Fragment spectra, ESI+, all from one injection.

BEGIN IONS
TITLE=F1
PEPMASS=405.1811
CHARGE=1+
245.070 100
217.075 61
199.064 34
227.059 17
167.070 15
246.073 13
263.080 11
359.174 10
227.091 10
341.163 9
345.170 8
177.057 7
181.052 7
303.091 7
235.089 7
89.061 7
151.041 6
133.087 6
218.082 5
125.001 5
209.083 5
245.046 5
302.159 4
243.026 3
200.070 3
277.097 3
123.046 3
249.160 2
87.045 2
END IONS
Formula candidates: C21H26FN2O5+, score 0.20. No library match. Retention 61 s.

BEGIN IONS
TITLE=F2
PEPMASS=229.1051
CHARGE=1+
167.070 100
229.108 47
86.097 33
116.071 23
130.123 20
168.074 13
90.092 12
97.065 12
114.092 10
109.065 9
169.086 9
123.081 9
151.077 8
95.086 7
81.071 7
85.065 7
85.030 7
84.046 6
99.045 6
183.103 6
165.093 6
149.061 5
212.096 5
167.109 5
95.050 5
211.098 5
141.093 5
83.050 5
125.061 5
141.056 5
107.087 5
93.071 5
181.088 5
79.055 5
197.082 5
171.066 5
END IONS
By mass alone: 90.092 C4H12NO+, 86.097 C5H12N+, 85.065 C5H9O+. Possible markers: 86.097 (leucine or isoleucine immonium). No confident formula. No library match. Retention 46 s.

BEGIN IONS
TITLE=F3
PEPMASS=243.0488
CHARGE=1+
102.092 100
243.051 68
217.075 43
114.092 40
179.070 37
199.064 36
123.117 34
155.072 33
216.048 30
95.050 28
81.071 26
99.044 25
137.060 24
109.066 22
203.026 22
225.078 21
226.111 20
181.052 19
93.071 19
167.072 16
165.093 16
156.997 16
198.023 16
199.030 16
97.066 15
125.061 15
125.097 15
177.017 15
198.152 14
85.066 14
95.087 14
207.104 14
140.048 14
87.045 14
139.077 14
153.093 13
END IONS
By mass alone: 99.044 C5H7O2+, 95.050 C6H7O+. No confident formula. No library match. Retention 50 s.

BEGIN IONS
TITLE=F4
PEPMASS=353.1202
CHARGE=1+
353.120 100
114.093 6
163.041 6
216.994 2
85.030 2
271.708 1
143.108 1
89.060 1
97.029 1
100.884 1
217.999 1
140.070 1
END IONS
Best ion formula, uncertain: C15H22NaO8+. This ion alone may not settle the call. Retention 64 s.

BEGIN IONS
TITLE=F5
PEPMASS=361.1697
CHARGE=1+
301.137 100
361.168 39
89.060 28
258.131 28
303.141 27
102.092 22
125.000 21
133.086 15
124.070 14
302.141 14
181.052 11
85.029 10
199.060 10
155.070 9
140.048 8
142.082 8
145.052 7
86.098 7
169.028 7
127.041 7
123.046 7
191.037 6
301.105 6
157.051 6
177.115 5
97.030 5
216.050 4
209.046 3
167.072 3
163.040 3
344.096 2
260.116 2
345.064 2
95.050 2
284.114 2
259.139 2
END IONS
By mass alone: 102.092 C5H12NO+, 89.060 C4H9O2+, 85.029 C4H5O2+. Possible markers: 89.060 (polyethylene glycol unit). No confident formula. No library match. Retention 46 s.

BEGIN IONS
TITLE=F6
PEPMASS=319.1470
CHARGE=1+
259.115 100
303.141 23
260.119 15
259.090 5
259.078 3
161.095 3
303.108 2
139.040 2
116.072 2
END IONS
Formula candidates: C17H23N2O2S+, score 0.09. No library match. Retention 50 s.

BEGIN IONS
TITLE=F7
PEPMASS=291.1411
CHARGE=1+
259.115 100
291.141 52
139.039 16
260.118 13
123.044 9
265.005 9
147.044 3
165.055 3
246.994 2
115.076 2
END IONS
Precursor loses CH4O to 259.115. By mass alone: 123.044 C7H7O2+. Formula candidates: C11H24NaO7+, score 0.37; C17H23O2S+, score 0.13. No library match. Retention 67 s.

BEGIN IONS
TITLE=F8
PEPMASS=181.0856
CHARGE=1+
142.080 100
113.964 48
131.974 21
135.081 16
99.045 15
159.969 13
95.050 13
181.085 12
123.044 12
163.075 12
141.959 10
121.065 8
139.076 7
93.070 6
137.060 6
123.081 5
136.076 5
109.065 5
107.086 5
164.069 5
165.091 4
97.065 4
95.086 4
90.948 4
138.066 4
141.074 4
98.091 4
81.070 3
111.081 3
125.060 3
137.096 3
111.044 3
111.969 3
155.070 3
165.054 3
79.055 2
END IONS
Best ion formula, uncertain: C10H13O3+. Much of the strong signal is not assigned to this ion. Retention 47 s.

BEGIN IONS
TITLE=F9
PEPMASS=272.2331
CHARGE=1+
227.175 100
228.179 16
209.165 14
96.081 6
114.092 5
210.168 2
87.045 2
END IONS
Precursor loses C2H7N to 227.175. Formula candidates: C14H30N3O2+, score 0.76. If right, neutral C14H29N3O2, [M+H]+. If C14H30N3O2+: fragment formulas: 227.175 C12H23N2O2+, 209.165 C12H21N2O+, 114.092 C6H12NO+, 96.081 C6H10N+. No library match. Retention 57 s.

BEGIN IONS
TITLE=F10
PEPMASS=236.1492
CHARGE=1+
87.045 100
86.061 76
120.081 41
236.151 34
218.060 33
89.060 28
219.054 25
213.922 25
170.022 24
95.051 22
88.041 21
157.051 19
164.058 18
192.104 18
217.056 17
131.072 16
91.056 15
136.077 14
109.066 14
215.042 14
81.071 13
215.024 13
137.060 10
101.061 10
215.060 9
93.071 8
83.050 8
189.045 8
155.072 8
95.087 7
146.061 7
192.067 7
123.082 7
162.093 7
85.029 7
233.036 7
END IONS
Best ion formula, uncertain: C10H22NO5+. Retention 42 s.

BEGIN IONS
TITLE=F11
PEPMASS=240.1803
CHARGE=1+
89.060 100 C4H9O2+
133.086 42
90.064 17
195.123 16 C8H19O5+ loss of C2H7N
134.089 11
177.112 5 C8H17O4+ loss of C2H9NO
156.995 5
218.995 5
175.006 4
198.021 4
151.097 4
107.071 3
154.979 3
196.126 2
87.045 2
END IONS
Likely formula C10H22O5 ([M+NH4]+, ion C10H26NO5+). A better scan would help confirm this. Confidence 0.76. Retention 51 s.
Possible structures for C10H22O5 [M+NH4]+ (probability): 3,6,9,12-Tetraoxatetradecan-1-ol, CCOCCOCCOCCOCCO (27%); something else (73%)

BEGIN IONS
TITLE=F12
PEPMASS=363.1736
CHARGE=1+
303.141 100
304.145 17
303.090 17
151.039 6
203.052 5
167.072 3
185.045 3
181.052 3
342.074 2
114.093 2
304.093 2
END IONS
Formula candidates: C19H27N2O3S+, score 0.14. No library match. Retention 65 s.

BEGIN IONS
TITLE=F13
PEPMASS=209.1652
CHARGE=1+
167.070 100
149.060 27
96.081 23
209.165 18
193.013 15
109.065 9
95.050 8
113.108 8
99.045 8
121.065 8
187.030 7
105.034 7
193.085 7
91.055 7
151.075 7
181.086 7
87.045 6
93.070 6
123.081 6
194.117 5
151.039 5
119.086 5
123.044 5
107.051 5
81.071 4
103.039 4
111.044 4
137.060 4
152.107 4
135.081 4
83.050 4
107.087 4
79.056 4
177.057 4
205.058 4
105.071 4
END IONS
Best ion formula, uncertain: C12H21N2O+. The call may need more than this one scan. Much of the strong signal is not assigned to this ion. Retention 52 s.

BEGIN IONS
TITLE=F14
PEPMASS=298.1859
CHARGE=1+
253.128 100 C10H21O7+ loss of C2H7N
87.045 70 C4H7O2+
103.039 68 C4H7O3+
133.086 64
89.060 54 C4H9O2+
207.123 47 C9H19O5+ loss of C3H9NO2
235.118 42 C10H19O6+ loss of C2H9NO
131.070 33 C6H11O3+
121.087 21
147.067 16
219.125 15
239.153 14
99.045 11 C5H7O2+
257.014 8
254.133 7
281.103 7
215.003 7
227.178 6
97.029 6 C5H5O2+
177.114 6
85.030 6
237.135 6
167.071 5 C9H11O3+
132.103 5
252.986 5
123.118 5
151.098 5
125.060 5 C7H9O2+
282.106 5
281.142 5
281.069 5
213.024 4
81.071 4
109.066 4 C7H9O+
275.025 4
149.097 4
END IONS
Best ion formula, uncertain: C12H28NO7+. Confidence 0.59. Retention 53 s.

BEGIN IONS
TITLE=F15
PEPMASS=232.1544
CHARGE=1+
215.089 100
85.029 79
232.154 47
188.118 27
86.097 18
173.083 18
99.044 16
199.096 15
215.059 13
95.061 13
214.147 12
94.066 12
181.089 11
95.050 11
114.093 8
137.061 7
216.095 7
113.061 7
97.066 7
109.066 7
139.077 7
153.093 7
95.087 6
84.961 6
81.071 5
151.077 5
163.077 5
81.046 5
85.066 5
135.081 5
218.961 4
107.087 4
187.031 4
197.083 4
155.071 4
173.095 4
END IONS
Best ion formula, uncertain: C11H22NO4+. Retention 45 s.

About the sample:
Study organism: Homo sapiens
Mass spectrometer: Q Exactive
Preparation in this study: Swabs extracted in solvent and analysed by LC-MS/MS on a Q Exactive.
Run details: area: passenger; material: car surface swab
Data set: MS Group 3 through 3
Accession: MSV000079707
